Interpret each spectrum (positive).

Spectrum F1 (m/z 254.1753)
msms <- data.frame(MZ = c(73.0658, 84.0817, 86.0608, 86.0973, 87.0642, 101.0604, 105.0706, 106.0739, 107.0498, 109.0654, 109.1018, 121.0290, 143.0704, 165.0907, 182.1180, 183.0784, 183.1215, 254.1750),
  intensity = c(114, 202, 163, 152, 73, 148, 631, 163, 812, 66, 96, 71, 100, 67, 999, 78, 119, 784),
  ann = c("C4H9O+", NA, NA, NA, NA, "C5H9O2+", "C8H9+", NA, "C7H7O+", "C7H9O+", "C8H13+", "C7H5O2+", NA, "C10H13O2+", "C10H16NO2+", NA, NA, "precursor"))
Result: Ion formula probably C14H24NO3+. RT 7.0 min.

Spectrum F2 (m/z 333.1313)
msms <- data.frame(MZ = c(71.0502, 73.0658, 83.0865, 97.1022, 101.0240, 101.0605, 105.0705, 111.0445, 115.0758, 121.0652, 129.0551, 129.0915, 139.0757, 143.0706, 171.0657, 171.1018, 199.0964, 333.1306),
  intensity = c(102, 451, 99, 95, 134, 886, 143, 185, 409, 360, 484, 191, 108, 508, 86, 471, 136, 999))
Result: By mass alone: 105.0705 C8H9+, 101.0605 C5H9O2+, 101.0240 C4H5O3+, 97.1022 C7H13+, 83.0865 C6H11+, 73.0658 C4H9O+, 71.0502 C4H7O+. Tentative formulas, best first: C18H21O6+ 0.43. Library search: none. RT 7.0 min.

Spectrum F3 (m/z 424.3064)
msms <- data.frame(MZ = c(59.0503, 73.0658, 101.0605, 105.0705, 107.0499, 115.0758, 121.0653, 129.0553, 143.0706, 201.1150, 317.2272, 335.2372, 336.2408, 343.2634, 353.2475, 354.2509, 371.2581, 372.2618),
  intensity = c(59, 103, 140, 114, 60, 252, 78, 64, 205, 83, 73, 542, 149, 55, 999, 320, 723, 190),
  ann = c("C3H7O+", "C4H9O+", "C5H9O2+", "C8H9+", "C7H7O+", "C6H11O2+", "C8H9O+", "C6H9O3+", NA, NA, NA, "C24H31O+", NA, "C23H35O2+", "C24H33O2+", NA, "C24H35O3+", NA))
Result: Ion C24H42NO5+, likely [M+NH4]+ of C24H38O5; structure open. Likely class: Steroids and steroid derivatives. RT 7.0 min.
Candidates for C24H38O5 [M+NH4]+, with the chance of each: 3beta,7alpha,12alpha-Trihydroxychol-5-en-24-oic Acid, CC(CCC(=O)O)C1CCC2C3C(O)C=C4CC(O)CCC4(C)C3CC(O)C12C 0.18; not listed 0.82

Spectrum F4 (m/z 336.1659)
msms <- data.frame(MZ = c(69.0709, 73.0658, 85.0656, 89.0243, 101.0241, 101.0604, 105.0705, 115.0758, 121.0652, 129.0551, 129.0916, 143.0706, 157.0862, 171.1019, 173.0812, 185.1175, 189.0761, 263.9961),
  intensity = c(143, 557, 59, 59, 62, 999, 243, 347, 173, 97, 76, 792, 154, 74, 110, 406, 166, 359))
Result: Tentative formulas, best first: C14H26NO8+ 0.67. If right, neutral C14H22O8, [M+NH4]+. Under C14H26NO8+: main product ions: 189.0761 C8H13O5+, 185.1175 C10H17O3+, 173.0812 C8H13O4+, 171.1019 C9H15O3+, 157.0862 C8H13O3+, 129.0916 C7H13O2+, 129.0551 C6H9O3+, 121.0652 C8H9O+, 115.0758 C6H11O2+, 105.0705 C8H9+, 101.0604 C5H9O2+, 101.0241 C4H5O3+, 89.0243 C3H5O3+, 85.0656 C5H9O+, 73.0658 C4H9O+, 69.0709 C5H9+. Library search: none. RT 7.0 min.

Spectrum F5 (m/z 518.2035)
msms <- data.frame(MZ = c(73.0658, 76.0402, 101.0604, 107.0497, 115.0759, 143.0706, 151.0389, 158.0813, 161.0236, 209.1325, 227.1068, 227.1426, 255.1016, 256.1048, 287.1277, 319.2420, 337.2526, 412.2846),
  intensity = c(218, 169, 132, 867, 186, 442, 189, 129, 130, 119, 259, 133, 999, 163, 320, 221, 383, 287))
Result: By mass alone: 101.0604 C5H9O2+, 76.0402 C2H6NO2+, 73.0658 C4H9O+. Tentative formulas, best first: C26H32NO10+ 0.23. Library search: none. RT 7.0 min.

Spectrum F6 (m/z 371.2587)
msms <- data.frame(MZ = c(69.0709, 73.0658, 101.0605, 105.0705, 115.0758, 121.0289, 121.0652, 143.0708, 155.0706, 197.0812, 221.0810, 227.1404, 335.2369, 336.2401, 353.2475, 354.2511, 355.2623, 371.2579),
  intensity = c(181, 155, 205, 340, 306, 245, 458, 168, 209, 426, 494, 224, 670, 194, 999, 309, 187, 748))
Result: By mass alone: 105.0705 C8H9+, 101.0605 C5H9O2+, 73.0658 C4H9O+, 69.0709 C5H9+. No confident formula. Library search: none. RT 7.0 min.

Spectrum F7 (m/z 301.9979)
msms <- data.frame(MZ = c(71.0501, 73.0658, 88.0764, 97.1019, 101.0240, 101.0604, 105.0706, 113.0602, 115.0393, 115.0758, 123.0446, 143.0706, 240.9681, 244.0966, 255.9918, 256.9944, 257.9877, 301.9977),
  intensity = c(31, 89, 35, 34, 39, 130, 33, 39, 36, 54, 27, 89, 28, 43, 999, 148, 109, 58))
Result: Ion formula probably C12H10Cl2NO4+. RT 7.0 min.

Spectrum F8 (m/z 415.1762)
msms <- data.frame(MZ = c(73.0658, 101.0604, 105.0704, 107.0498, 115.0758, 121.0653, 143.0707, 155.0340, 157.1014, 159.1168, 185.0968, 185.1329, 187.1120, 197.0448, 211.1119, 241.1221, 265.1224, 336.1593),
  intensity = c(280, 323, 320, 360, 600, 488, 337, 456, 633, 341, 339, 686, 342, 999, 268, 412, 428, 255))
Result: Likely calcium adduct ion: CaC14H34N3O6Cl+. RT 7.1 min.

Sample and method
Source: Fusarium fujikuroi
Instrument: Q Exactive
Study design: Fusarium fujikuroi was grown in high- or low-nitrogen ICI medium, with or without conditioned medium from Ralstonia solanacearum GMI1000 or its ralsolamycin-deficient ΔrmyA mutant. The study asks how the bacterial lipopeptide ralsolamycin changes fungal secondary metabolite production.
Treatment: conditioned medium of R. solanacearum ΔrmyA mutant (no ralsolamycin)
Medium: high-nitrogen ICI medium (60 mM NH4NO3)
Material: culture extract
Dataset: Fusarium
MassIVE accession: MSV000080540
